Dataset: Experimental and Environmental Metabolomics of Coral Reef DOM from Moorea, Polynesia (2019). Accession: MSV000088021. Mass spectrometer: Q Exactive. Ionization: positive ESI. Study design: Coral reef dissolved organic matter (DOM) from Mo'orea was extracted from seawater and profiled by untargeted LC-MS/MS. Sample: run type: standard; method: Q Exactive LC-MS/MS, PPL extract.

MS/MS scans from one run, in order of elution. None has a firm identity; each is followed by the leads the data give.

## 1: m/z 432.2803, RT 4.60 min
397.1565 [120]
379.1443 [125]
365.1288 [77]
361.1330 [60]
351.1490 [95]
347.1176 [65]
337.1329 [84]
333.1380 [77]
319.1219 [90]
305.1059 [58]
301.1113 [56]
273.1154 [59]
259.0996 [61]
231.1016 [53] (C14H15O3+)
211.1445 [51]
175.0977 [107]
133.0860 [130] (C6H13O3+)
131.0703 [153] (C6H11O3+)
113.0597 [129] (C6H9O2+)
95.0491 [75] (C6H7O+)
89.0598 [151] (C4H9O2+)
87.0442 [999] (C4H7O2+)
Result: [M+NH4]+ of C18H38O10; probably Nonaethylene glycol, OCCOCCOCCOCCOCCOCCOCCOCCOCCO or a near isomer. Confidence 0.85.
Structure candidates for C18H38O10 [M+NH4]+, most likely first: Nonaethylene glycol, OCCOCCOCCOCCOCCOCCOCCOCCOCCO 37%; not listed 63%

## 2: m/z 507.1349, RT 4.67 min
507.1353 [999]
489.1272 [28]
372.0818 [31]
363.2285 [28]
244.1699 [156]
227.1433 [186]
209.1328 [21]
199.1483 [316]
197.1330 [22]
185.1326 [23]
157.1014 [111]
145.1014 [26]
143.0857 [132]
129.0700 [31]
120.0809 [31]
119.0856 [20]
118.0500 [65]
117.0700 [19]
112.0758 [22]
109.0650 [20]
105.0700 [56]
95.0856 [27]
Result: Low-mass fragments fit 157.1014 C12H13+, 145.1014 C11H13+, 143.0857 C11H11+, 129.0700 C10H9+, 120.0809 C8H10N+, 119.0856 C9H11+, 118.0500 C4H8NO3+, 117.0700 C9H9+, 112.0758 C6H10NO+, 109.0650 C7H9O+, 105.0700 C8H9+, 95.0856 C7H11+. Formula: undetermined. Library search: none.

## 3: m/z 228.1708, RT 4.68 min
228.1711 [999] (C11H22N3O2+ precursor)
211.0964 [37]
210.1107 [11]
196.1331 [21]
196.0967 [55]
193.0860 [88]
168.1009 [18]
165.0910 [13]
164.0703 [31]
160.1081 [833] (C6H14N3O2+ (loss of C5H8))
151.0755 [11]
143.0815 [19]
137.0233 [16]
136.0756 [22]
130.0861 [8]
128.0818 [40] (C5H10N3O+)
122.0600 [9]
118.0862 [66] (C5H12NO2+)
101.0597 [573] (C5H9O2+)
86.0601 [24]
Result: C11H22N3O2+; most likely C11H21N3O2 as [M+H]+. No structure assigned. Confidence 0.88.
Structure candidates for C11H21N3O2 [M+H]+, most likely first: COC(=O)CCCN(CC=C(C)C)C(=N)N (in silico) 14%; not listed 86%

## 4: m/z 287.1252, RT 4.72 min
243.0991 [51] (C8H20O6P+ (loss of C2H4O))
209.0809 [47]
195.1015 [31]
191.1065 [39]
191.0702 [32]
187.0366 [397] (C4H12O6P+)
181.0858 [38]
177.0911 [48]
167.0703 [38]
163.0754 [38]
149.0598 [41] (C9H9O2+)
143.0104 [549] (C2H8O5P+)
124.9998 [96] (C2H6O4P+)
121.0648 [33]
116.0706 [55]
109.0648 [33]
107.0855 [31]
101.0961 [77] (C6H13O+)
98.9842 [999] (H4O4P+)
95.0491 [32]
89.0598 [58] (C4H9O2+)
83.0856 [93] (C6H11+)
Result: C10H24O7P+; most likely C10H23O7P as [M+H]+. No structure assigned. Confidence 0.85.
Structure candidates for C10H23O7P [M+H]+, most likely first: O=P(OCCO)(OCCO)OCCCCCCO (in silico) 6%; CCCCOCCOP(=O)(OCCO)OCCO (in silico) 5%; not listed 89%

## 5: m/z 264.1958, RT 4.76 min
264.1960 [999] (C16H26NO2+ precursor)
246.1126 [32]
232.1331 [65]
232.0962 [27]
232.0593 [31]
229.1074 [25]
218.0817 [14]
204.1384 [29] (C13H18NO+ (loss of C3H8O))
204.1012 [22]
204.0648 [20]
197.0811 [44]
190.0498 [42]
172.1333 [229] (C9H18NO2+ (loss of C7H8))
169.0860 [31]
165.0549 [21]
155.0704 [16]
151.0753 [15]
137.0597 [24] (C8H9O2+)
129.0910 [26] (C7H13O2+)
124.1122 [15]
109.0648 [15]
91.0543 [403] (C7H7+)
Result: C16H26NO2+; most likely C16H26NO2 as [M]+. No structure assigned. Confidence 0.71.

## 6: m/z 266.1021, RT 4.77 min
266.1025 [999] (C13H16NO5+ precursor)
248.1293 [22]
248.0928 [27] (C13H14NO4+ (loss of H2O))
238.1438 [43]
234.1122 [30]
234.0759 [53] (C12H12NO4+ (loss of CH4O))
231.1228 [191]
217.1070 [19]
206.1169 [16]
206.0808 [29] (C11H12NO3+ (loss of C2H4O2))
204.1018 [14] (C12H14NO2+ (loss of CH2O3))
192.0653 [16] (C10H10NO3+ (loss of C3H6O2))
188.0699 [16] (C11H10NO2+ (loss of C2H6O3))
182.0495 [25]
175.0968 [59]
161.0811 [14] (C7H13O4+)
157.0860 [44] (C8H13O3+)
143.0703 [155] (C7H11O3+)
129.0911 [17] (C7H13O2+)
125.0598 [37] (C7H9O2+)
111.0805 [93] (C7H11O+)
97.0649 [16] (C6H9O+)
Result: Tentative composition C13H16NO5+. The call may need more than this one scan. Confidence 0.61.

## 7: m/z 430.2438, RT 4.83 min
430.2453 [290] (C21H36NO8+ precursor)
395.1736 [36]
395.1347 [80]
377.1617 [39]
377.1238 [52]
367.1402 [37]
363.1083 [39]
349.1293 [54]
335.1137 [42]
331.1183 [32]
317.1030 [46]
289.1080 [33]
242.1389 [39]
216.1232 [999] (C10H18NO4+)
176.0920 [37]
159.0654 [289] (C7H11O4+)
123.1168 [239] (C9H15+)
115.0390 [125] (C5H7O3+)
102.0914 [81] (C5H12NO+)
99.0441 [74] (C5H7O2+)
84.0809 [72] (C5H10N+)
81.0701 [90] (C6H9+)
Result: Tentatively COC(=O)CCC(=O)OCCN1C(C)(C)CC(OC(=O)CCC(=O)OC)CC1(C)C or a related isomer (C21H35NO8, [M+H]+). Class: Carboxylic acids and derivatives. Confidence 0.52.
Structure candidates for C21H35NO8 [M+H]+, most likely first: COC(=O)CCC(=O)OCCN1C(C)(C)CC(OC(=O)CCC(=O)OC)CC1(C)C 27%; CC1(C)CC(OC(=O)CCCC(=O)O)CC(C)(C)N1CCOC(=O)CCCC(=O)O (in silico) 3%; not listed 70%

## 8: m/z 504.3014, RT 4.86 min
469.1769 [34]
451.1629 [52]
437.1503 [31]
433.1452 [35]
419.1328 [40]
405.1587 [41]
391.1414 [40]
373.1289 [42]
345.1340 [39]
331.1184 [34]
177.1122 [80] (C8H17O4+)
177.0556 [35]
161.0810 [110] (C7H13O4+)
153.0546 [42] (C8H9O3+)
137.0599 [33]
133.0860 [349] (C6H13O3+)
117.0546 [999] (C5H9O3+)
111.0441 [33]
109.0649 [35]
95.0492 [40] (C6H7O+)
89.0598 [519] (C4H9O2+)
87.0441 [52] (C4H7O2+)
Result: Tentatively COC(=O)COCCOCCOCCOCCOCCOCCOCCOCCOCCO or a related isomer (C21H42O12, [M+NH4]+). Class: Carboxylic acids and derivatives. Confidence 0.51.
Structure candidates for C21H42O12 [M+NH4]+, most likely first: COC(=O)COCCOCCOCCOCCOCCOCCOCCOCCOCCO 30%; not listed 70%

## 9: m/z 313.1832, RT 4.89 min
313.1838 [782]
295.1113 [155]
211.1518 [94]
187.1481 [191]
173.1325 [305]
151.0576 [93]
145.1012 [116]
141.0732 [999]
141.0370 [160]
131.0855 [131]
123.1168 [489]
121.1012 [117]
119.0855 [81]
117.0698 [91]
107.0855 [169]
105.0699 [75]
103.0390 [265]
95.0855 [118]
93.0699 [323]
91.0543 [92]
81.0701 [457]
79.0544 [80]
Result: Candidate ion formulas, none certain: C17H29O3S+, score 0.87. Assuming C17H29O3S+: fragments: 211.1518 C13H23S+, 187.1481 C14H19+, 173.1325 C13H17+, 151.0576 C9H11S+, 145.1012 C11H13+, 141.0732 C8H13S+, 141.0370 C7H9OS+, 131.0855 C10H11+, 123.1168 C9H15+, 121.1012 C9H13+, 119.0855 C9H11+, 117.0698 C9H9+, 107.0855 C8H11+, 105.0699 C8H9+, 103.0390 C4H7O3+, 95.0855 C7H11+, 93.0699 C7H9+, 91.0543 C7H7+, 81.0701 C6H9+, 79.0544 C6H7+. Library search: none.

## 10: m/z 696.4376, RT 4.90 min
679.4125 [18]
221.1385 [21]
177.1122 [140] (C8H17O4+)
175.0966 [29]
133.0860 [624] (C6H13O3+)
131.0704 [53] (C6H11O3+)
117.0910 [21]
107.0704 [12]
89.0598 [999] (C4H9O2+)
87.0442 [175] (C4H7O2+)
Result: [M+NH4]+ of C30H62O16, probably HO-PEG15-OH, OCCOCCOCCOCCOCCOCCOCCOCCOCCOCCOCCOCCOCCOCCOCCO. Class: Organooxygen compounds. Confidence 0.89.
Structure candidates for C30H62O16 [M+NH4]+, most likely first: HO-PEG15-OH, OCCOCCOCCOCCOCCOCCOCCOCCOCCOCCOCCOCCOCCOCCOCCO 89%; not listed 11%

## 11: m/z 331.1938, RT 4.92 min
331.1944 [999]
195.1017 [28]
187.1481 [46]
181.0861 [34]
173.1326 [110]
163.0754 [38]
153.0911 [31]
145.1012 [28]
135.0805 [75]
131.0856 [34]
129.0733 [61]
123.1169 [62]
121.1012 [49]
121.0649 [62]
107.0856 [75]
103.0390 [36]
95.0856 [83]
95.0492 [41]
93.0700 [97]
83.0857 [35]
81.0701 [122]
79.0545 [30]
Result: Candidate ion formulas, none certain: C17H31O4S+, score 0.54. If right, neutral C17H30O4S, [M+H]+. Assuming C17H31O4S+: assigned ions: 195.1017 C11H15O3+, 187.1481 C14H19+, 181.0861 C10H13O3+, 173.1326 C13H17+, 163.0754 C10H11O2+, 153.0911 C9H13O2+, 145.1012 C11H13+, 135.0805 C9H11O+, 131.0856 C10H11+, 129.0733 C7H13S+, 123.1169 C9H15+, 121.1012 C9H13+, 121.0649 C8H9O+, 107.0856 C8H11+, 103.0390 C4H7O3+, 95.0856 C7H11+, 95.0492 C6H7O+, 93.0700 C7H9+, 83.0857 C6H11+, 81.0701 C6H9+, 79.0545 C6H7+. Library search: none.

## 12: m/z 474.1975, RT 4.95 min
439.1660 [453]
421.1489 [597] (C21H25O9+ (loss of 2 H2O + NH3))
407.1356 [461]
403.1338 [252]
393.1593 [371]
389.1216 [372]
379.1400 [339] (C19H23O8+ (loss of C2H9NO3))
375.1462 [313]
361.1287 [470] (C19H21O7+)
347.1130 [287] (C18H19O7+)
343.1183 [425] (C19H19O6+)
333.1337 [284] (C18H21O6+)
329.1024 [259] (C18H17O6+)
319.1181 [252]
315.1233 [358] (C18H19O5+)
301.1074 [350]
133.0859 [309] (C6H13O3+)
131.0705 [329] (C6H11O3+)
117.0546 [428] (C5H9O3+)
99.0442 [999] (C5H7O2+)
89.0599 [413] (C4H9O2+)
87.0442 [584] (C4H7O2+)
Result: Tentative composition C21H32NO11+. Confidence 0.65.

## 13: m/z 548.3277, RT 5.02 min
531.2990 [23]
221.1379 [16]
179.0706 [16]
177.1124 [76] (C8H17O4+)
167.0708 [19]
161.0812 [104] (C7H13O4+)
153.0553 [21]
151.0761 [16]
137.0599 [18]
135.0809 [16]
133.0861 [309] (C6H13O3+)
131.0703 [22]
125.0599 [17]
121.0644 [18]
117.0547 [999] (C5H9O3+)
113.0598 [18]
111.0440 [18]
109.0650 [23]
99.0443 [19]
95.0492 [20]
89.0599 [469] (C4H9O2+)
87.0442 [66] (C4H7O2+)
Result: [M+NH4]+ of C23H46O13, probably COC(=O)COCCOCCOCCOCCOCCOCCOCCOCCOCCOCCO. Class: Carboxylic acids and derivatives. Confidence 0.72.
Structure candidates for C23H46O13 [M+NH4]+, most likely first: COC(=O)COCCOCCOCCOCCOCCOCCOCCOCCOCCOCCO 72%; O=C(O)CCOCCOCCOCCOCCOCCOCCOCCOCCOCCOCCO 4%; not listed 24%

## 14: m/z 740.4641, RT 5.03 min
723.4410 [15]
221.1384 [22]
177.1122 [121] (C8H17O4+)
175.0969 [28]
133.0860 [613] (C6H13O3+)
131.0703 [52] (C6H11O3+)
117.0911 [24]
113.0598 [11]
89.0598 [999] (C4H9O2+)
87.0442 [205] (C4H7O2+)
Result: [M+NH4]+ of C32H66O17, probably HO-PEG16-OH, OCCOCCOCCOCCOCCOCCOCCOCCOCCOCCOCCOCCOCCOCCOCCOCCO. Class: Organooxygen compounds. Confidence 0.84.
Structure candidates for C32H66O17 [M+NH4]+, most likely first: HO-PEG16-OH, OCCOCCOCCOCCOCCOCCOCCOCCOCCOCCOCCOCCOCCOCCOCCOCCO 84%; not listed 16%

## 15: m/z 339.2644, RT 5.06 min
339.2651 [648] (C19H35N2O3+ precursor)
322.1308 [26]
321.1375 [39]
307.1263 [35]
303.1595 [30]
271.2018 [158] (C14H27N2O3+ (loss of C5H8))
261.1130 [34]
243.1015 [31]
215.1070 [38]
201.0910 [34]
199.1805 [82] (C11H23N2O+)
196.0969 [39]
173.0963 [33]
159.0805 [28]
143.1178 [34]
141.0910 [999] (C8H13O2+)
131.1180 [266] (C6H15N2O+)
114.0915 [267] (C6H12NO+)
109.0649 [408] (C7H9O+)
99.0805 [236] (C6H11O+)
81.0701 [442] (C6H9+)
79.0545 [44] (C6H7+)
Result: Tentative composition C19H35N2O3+. Confidence 0.72.

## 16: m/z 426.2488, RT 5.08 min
409.1469 [80]
391.1802 [52]
391.1415 [114]
377.1273 [36]
373.1681 [41]
373.1302 [67]
363.1469 [47]
359.1156 [42]
345.1357 [66]
331.1202 [42]
327.1251 [31]
313.1454 [28]
313.1090 [39]
303.1252 [28]
299.1299 [34]
285.1141 [38]
114.0916 [38]
96.0808 [999]
95.0493 [32]
94.0652 [203]
81.0575 [32]
79.0544 [87] (C6H7+)
Result: Tentative composition C22H36NO7+. The call may need more than this one scan. Confidence 0.56.

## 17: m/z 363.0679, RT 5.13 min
345.1774 [42]
345.1389 [63]
331.1267 [55]
325.1837 [59]
315.0648 [999] (C12H15N2O6S+ (loss of CH4S))
255.0435 [43] (C10H11N2O4S+)
246.0256 [78] (C9H12NO3S2+)
227.0490 [50] (C9H11N2O3S+)
226.0172 [123] (C9H8NO4S+)
223.0719 [75] (C10H11N2O4+)
222.0255 [84] (C7H12NO3S2+)
198.0220 [417] (C8H8NO3S+)
181.0611 [56] (C8H9N2O3+)
170.0271 [138] (C7H8NO2S+)
154.0498 [128] (C7H8NO3+)
144.0656 [906] (C6H10NO3+)
142.0499 [70] (C6H8NO3+)
140.0166 [50] (C6H6NOS+)
126.0551 [52] (C6H8NO2+)
112.0394 [712] (C5H6NO2+)
90.0550 [72] (C3H8NO2+)
84.0445 [239] (C4H6NO+)
Result: C13H19N2O6S2+; most likely C13H18N2O6S2 as [M+H]+. No structure assigned. Confidence 0.87.

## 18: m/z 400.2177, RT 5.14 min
383.1441 [60]
365.1662 [106]
365.1287 [94]
347.1551 [79]
347.1166 [45]
339.1553 [188]
337.1334 [55]
333.1391 [41]
333.1019 [41]
319.1592 [67]
319.1221 [57]
305.1430 [42]
305.1065 [57]
301.1482 [43]
287.1319 [48]
287.0957 [42]
279.1344 [40]
273.1161 [41]
175.0873 [75]
163.0875 [58]
161.0812 [103] (C7H13O4+)
117.0546 [999] (C5H9O3+)
Result: Tentative composition C16H34NO10+. A better scan would help confirm this. Confidence 0.70.
Structure candidates for C16H30O10 [M+NH4]+, most likely first: COC(=O)COCCOCCOCCOCCOCCOCC(=O)OC 21%; O=C(O)CCOCCOCCOCCOCCOCCOCCC(=O)O 16%; not listed 63%

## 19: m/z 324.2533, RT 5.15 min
324.2527 [328] (C19H34NO3+ precursor)
307.1558 [19]
307.1207 [22]
306.2398 [11]
306.1708 [14]
306.1344 [29]
292.2271 [999] (C18H30NO2+ (loss of CH4O))
292.1572 [11]
292.1186 [36]
292.0825 [11]
289.1443 [15]
289.1109 [14]
278.1402 [11]
274.2166 [104] (C18H28NO+ (loss of CH6O2))
274.1080 [14]
264.2322 [146] (C17H30NO+ (loss of C2H4O2))
264.1237 [22]
250.1070 [11]
246.2217 [65] (C17H28N+ (loss of C2H6O3))
246.1120 [19]
232.0963 [12]
96.0807 [16]
Result: C19H34NO3+; most likely C19H33NO3 as [M+H]+. No structure assigned. Confidence 0.73.

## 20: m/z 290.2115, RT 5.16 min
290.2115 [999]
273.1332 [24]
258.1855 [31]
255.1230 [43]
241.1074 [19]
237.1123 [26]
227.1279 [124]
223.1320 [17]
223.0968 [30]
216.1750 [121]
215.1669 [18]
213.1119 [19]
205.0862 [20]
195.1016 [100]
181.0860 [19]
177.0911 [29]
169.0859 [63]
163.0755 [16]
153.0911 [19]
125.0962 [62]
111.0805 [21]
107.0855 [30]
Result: Tentative composition C18H28NO2+.

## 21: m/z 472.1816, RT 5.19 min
455.1492 [460]
437.1865 [560]
437.1340 [999]
423.1223 [436]
422.1777 [511]
419.1779 [816] (C18H29NO10+•)
419.1305 [486]
409.1472 [493]
405.1104 [620]
401.1614 [507]
391.1387 [730] (C20H23O8+ (loss of CH7NO3))
380.1650 [572]
377.1231 [734] (C19H21O8+ (loss of C2H9NO3))
359.1501 [519] (C20H23O6+)
359.1122 [738] (C19H19O7+)
345.1335 [531] (C19H21O6+)
341.1389 [480] (C20H21O5+)
331.1180 [538] (C18H19O6+)
313.1438 [479] (C19H21O4+)
313.1071 [478] (C18H17O5+)
299.0915 [452]
285.1122 [459]
Result: Composition C21H30NO11+; not identified further. Confidence 0.99.

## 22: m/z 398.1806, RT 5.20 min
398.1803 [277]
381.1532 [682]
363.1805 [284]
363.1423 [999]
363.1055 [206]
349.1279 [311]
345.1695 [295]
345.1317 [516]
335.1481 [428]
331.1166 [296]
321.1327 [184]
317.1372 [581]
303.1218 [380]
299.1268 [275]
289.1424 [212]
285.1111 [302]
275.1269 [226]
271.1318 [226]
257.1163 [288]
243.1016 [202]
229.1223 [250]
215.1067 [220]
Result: C19H28NO8+; most likely C19H24O8 as [M+NH4]+. No structure assigned.
